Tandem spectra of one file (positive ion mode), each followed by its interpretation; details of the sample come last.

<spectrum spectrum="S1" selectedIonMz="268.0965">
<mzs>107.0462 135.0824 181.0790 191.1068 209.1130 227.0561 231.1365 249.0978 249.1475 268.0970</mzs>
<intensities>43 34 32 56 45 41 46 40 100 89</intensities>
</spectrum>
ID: Best ion formula, uncertain: C16H14NO3+. This scan alone may not settle the call. Elutes at 3.0 min.

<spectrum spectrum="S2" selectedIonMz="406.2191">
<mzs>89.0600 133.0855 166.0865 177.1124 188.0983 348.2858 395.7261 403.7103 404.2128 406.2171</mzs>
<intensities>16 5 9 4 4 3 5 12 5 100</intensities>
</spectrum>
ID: Best ion formula, uncertain: C20H33NNaO6+. Another ion of the same compound would help confirm this. Elutes at 3.1 min.

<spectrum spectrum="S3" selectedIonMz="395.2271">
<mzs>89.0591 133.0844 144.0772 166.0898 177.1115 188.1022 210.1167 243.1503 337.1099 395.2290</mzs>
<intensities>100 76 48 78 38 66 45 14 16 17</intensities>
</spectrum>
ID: Low-mass fragments fit 89.0591 C4H9O2+. No confident formula. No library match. Elutes at 3.1 min.

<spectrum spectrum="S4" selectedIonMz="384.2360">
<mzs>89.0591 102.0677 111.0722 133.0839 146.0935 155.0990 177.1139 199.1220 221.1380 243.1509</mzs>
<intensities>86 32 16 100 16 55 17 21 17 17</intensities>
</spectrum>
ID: Best ion formula, uncertain: C20H34NO6+. This scan alone may not settle the call. Elutes at 3.1 min.

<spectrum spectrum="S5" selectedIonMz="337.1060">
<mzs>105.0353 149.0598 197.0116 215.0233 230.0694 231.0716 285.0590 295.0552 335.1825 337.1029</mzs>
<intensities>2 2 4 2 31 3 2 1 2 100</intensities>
<label>"" "C9H9O2+" "" "" "C15H11NaO+•" "" "" "" "" "C18H18NaO5+ (precursor)"</label>
</spectrum>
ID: Likely Diethylene glycol dibenzoate, O=C(OCCOCCOC(=O)c1ccccc1)c1ccccc1 (C18H18O5, [M+Na]+). (p = 0.81). Elutes at 3.2 min.
Candidates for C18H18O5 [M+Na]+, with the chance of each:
  Diethylene glycol dibenzoate, O=C(OCCOCCOC(=O)c1ccccc1)c1ccccc1: 81%
  not listed: 19%

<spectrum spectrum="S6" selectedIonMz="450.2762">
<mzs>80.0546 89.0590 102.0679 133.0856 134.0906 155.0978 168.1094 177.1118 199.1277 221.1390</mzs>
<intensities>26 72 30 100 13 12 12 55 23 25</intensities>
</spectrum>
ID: Low-mass fragments fit 89.0590 C4H9O2+. No confident formula. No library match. Elutes at 3.2 min.

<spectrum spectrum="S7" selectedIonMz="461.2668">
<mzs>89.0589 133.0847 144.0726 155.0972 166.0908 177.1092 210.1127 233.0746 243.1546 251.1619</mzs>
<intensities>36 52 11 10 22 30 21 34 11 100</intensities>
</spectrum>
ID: Best ion formula, uncertain: C25H37N2O6+. This scan alone may not settle the call. Elutes at 3.2 min.

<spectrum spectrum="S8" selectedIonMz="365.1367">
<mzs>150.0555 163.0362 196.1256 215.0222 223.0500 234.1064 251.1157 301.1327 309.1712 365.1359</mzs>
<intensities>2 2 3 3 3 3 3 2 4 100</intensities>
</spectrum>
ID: Best ion formula, uncertain: C20H22NaO5+. This scan alone may not settle the call. Elutes at 3.2 min.

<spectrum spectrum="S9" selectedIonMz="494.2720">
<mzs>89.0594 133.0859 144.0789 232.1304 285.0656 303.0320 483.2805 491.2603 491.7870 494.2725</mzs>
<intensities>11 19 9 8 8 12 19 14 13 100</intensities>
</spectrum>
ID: Best ion formula, uncertain: C24H41NNaO8+. Another ion of the same compound would help confirm this. Elutes at 3.3 min.

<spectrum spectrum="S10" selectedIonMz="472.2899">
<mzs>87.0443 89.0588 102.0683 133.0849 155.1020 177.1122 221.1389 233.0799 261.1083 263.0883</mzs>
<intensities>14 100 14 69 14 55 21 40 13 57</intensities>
<label>"C4H7O2+" "C4H9O2+" "" "C6H13O3+" "" "C8H17O4+" "C10H21O5+" "C13H13O4+" "" ""</label>
</spectrum>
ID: Ion formula C24H42NO8+; adduct and structure open. This scan alone may not settle the call. (p = 0.91). Elutes at 3.3 min.

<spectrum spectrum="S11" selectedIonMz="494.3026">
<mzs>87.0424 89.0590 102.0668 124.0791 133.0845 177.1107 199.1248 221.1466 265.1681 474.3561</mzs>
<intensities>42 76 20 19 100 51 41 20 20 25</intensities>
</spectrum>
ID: Low-mass fragments fit 89.0590 C4H9O2+. No confident formula. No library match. Elutes at 3.3 min.

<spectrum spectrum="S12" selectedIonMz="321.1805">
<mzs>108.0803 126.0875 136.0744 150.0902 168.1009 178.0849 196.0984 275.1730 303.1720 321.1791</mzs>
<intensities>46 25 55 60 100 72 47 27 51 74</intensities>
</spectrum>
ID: Ion formula C17H25N2O4+; adduct and structure open. This scan alone may not settle the call. Elutes at 3.3 min.

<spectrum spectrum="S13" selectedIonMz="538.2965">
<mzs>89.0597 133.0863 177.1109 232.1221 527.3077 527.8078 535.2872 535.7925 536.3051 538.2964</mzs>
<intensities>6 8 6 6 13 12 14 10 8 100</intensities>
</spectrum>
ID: Best ion formula, uncertain: C26H45NNaO9+. Another ion of the same compound would help confirm this. Elutes at 3.3 min.

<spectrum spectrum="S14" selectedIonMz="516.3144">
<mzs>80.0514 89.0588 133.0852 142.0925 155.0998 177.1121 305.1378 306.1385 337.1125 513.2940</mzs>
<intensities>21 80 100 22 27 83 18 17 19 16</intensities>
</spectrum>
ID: Best ion formula, uncertain: C26H46NO9+. This scan alone may not settle the call. Elutes at 3.4 min.

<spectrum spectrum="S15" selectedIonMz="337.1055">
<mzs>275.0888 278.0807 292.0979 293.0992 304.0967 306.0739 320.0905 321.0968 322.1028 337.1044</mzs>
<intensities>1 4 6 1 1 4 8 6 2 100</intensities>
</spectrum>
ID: Best ion formula, uncertain: C18H18NaO5+. This scan alone may not settle the call. Elutes at 3.4 min.

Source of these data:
Organism: Homo sapiens
Acquired on: maXis
Preparation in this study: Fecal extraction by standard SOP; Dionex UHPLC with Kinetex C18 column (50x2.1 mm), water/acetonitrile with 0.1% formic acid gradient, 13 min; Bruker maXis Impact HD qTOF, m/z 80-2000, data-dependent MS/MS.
Material: feces
Dataset: Danone fermentation study
Tags: fecal, fermentation, fermented foods
Repository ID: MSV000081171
